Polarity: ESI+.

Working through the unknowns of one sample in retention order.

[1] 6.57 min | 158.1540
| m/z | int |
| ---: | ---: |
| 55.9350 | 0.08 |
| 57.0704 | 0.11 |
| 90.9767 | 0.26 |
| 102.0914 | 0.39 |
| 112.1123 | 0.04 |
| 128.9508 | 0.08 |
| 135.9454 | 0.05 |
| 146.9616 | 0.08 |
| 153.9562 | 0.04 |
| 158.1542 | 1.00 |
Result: C9H20NO+; most likely C9H19NO as [M+H]+. No structure assigned.

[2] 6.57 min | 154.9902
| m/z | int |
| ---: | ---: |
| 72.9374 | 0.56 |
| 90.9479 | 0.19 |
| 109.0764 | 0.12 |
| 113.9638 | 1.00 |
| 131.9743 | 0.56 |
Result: Likely inorganic or metal-containing ion. Confidence 0.80.

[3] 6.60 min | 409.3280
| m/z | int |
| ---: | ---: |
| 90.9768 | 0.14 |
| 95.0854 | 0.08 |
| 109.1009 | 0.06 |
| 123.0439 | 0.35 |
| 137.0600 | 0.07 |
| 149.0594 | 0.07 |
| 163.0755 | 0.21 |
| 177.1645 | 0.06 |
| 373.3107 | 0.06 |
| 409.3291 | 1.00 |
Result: Small ions: 123.0439 C7H7O2+, 109.1009 C8H13+, 95.0854 C7H11+.

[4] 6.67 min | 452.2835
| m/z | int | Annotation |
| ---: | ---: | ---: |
| 74.0063 | 0.28 | C2H4NS+ |
| 81.0701 | 0.23 | C6H9+ |
| 95.0856 | 0.15 | C7H11+ |
| 109.1014 | 0.14 | C8H13+ |
| 120.0116 | 0.22 | C3H6NO2S+ |
| 120.9955 | 0.11 | C3H5O3S+ |
| 121.1013 | 0.11 | C9H13+ |
| 138.0219 | 0.16 | C3H8NO3S+ |
| 162.0222 | 1.00 | C5H8NO3S+ |
| 180.0328 | 0.11 | C5H10NO4S+ |
Result: Tentatively CC(=O)NC(CS(=O)CC=C(C)CCC=C(C)CCC=C(C)CCC=C(C)C)C(=O)O (C25H41NO4S, [M+H]+). Confidence 0.53.
Possible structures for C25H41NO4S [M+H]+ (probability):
0.53 CC(=O)NC(CS(=O)CC=C(C)CCC=C(C)CCC=C(C)CCC=C(C)C)C(=O)O
0.47 other

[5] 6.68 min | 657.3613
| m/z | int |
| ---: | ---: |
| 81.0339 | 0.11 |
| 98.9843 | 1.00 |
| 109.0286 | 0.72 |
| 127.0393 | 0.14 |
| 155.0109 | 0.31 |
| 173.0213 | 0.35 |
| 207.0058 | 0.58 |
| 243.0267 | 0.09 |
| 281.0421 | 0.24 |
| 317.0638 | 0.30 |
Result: Small ions: 127.0393 C6H7O3+, 109.0286 C6H5O2+, 81.0339 C5H5O+. Candidate ion formulas, none certain: C30H58O13P+ (89% of fragment height); C35H54NaO10+ (89% of fragment height).

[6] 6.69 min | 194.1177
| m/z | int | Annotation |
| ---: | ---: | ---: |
| 58.0657 | 0.16 | C3H8N+ |
| 107.0494 | 0.03 | C7H7O+ (loss of C4H9NO) |
| 135.0443 | 0.52 | C8H7O2+ (loss of C3H9N) |
| 194.1179 | 1.00 | precursor |
Result: Tentatively (4-carboxyphenyl)methyl-trimethylazanium, C[N+](C)(C)Cc1ccc(C(=O)O)cc1 (C11H16NO2, [M]+). Confidence 0.58.
Possible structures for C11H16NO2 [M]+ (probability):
0.58 (4-carboxyphenyl)methyl-trimethylazanium, C[N+](C)(C)Cc1ccc(C(=O)O)cc1
0.06 (3-carboxyphenyl)methyl-trimethylazanium, C[N+](C)(C)Cc1cccc(C(=O)O)c1
0.36 other

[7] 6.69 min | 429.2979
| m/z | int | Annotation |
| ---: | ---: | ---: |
| 149.0964 | 0.61 | C10H13O+ |
| 429.2982 | 1.00 | precursor |
Result: Tentative composition C25H42NaO4+. Confidence 0.67.

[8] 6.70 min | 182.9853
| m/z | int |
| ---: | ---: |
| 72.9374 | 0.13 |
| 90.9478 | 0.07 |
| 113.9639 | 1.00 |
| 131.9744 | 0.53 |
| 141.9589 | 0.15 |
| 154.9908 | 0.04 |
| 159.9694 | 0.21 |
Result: Likely inorganic or metal-containing ion. Confidence 0.80.
